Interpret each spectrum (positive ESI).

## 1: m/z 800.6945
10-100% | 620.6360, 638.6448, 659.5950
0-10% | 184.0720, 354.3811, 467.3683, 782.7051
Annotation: Tentatively the lipid HexCer 41:0;O2 (C47H93NO8, [M+H]+). Elutes at 8.4 min.
Assigned peaks: m/z 638.6448 C41H84NO3+ loss of C6H10O5 | m/z 620.6360 C41H82NO2+ loss of C6H12O6

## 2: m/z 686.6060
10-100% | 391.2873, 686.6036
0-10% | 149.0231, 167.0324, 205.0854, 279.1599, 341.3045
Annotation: Tentative formulas, best first: C44H80NO4+ (score 0.17, explains 51%). Elutes at 8.3 min.

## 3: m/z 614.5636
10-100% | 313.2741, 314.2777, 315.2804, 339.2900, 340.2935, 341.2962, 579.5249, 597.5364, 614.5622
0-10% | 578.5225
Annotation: Tentative composition C37H74NO5+. The selected precursor is its M+2 isotope peak. Elutes at 7.9 min.

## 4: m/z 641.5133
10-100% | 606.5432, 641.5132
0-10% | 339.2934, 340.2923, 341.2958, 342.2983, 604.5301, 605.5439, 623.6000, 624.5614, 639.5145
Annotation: Tentative composition C39H70NaO5+. Another ion of the same compound would help confirm this. Elutes at 8.0 min.

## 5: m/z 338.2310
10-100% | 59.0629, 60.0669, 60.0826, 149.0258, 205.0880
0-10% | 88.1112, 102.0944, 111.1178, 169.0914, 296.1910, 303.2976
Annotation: Fragments with one fitting formula: 111.1178 C8H15+, 88.1112 C5H14N+. Elutes at 8.8 min.

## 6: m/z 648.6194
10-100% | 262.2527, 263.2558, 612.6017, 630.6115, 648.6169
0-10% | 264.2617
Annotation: Tentative composition C42H80NO3+. The selected precursor is its M+2 isotope peak. Elutes at 8.1 min.

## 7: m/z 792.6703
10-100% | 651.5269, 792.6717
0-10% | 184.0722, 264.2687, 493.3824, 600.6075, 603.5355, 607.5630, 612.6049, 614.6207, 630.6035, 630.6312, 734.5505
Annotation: Tentative composition C48H90NO7+. Another ion of the same compound would help confirm this. Elutes at 8.0 min.

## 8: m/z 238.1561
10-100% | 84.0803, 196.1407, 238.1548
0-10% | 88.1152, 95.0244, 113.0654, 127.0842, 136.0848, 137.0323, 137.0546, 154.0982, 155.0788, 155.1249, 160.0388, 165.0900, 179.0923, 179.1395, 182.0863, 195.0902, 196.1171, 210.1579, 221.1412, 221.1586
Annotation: Fragments with one fitting formula: 95.0244 C4H3N2O+, 84.0803 C5H10N+. Elutes at 9.1 min.

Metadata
Source: Homo sapiens
Study design: Lipidomics of HuH-7_Lok liver cell lines with stable overexpression or shRNA knockdown of NAFLD-associated genes such as PNPLA3, GCKR, PPP1R3B and TM6SF2. All cells were loaded with oleate-BSA before collection. The design compares modified lines with vector or non-targeting controls.
Genotype: PNPLA3 wild type overexpression
Medium: delipidated serum DMEM
Strain: HuH-7_Lok
Treatment: BSA-oleate
Material: HuH-7_Lok liver cell line cells
Dose: 200 µM oleate for 24 h
Title: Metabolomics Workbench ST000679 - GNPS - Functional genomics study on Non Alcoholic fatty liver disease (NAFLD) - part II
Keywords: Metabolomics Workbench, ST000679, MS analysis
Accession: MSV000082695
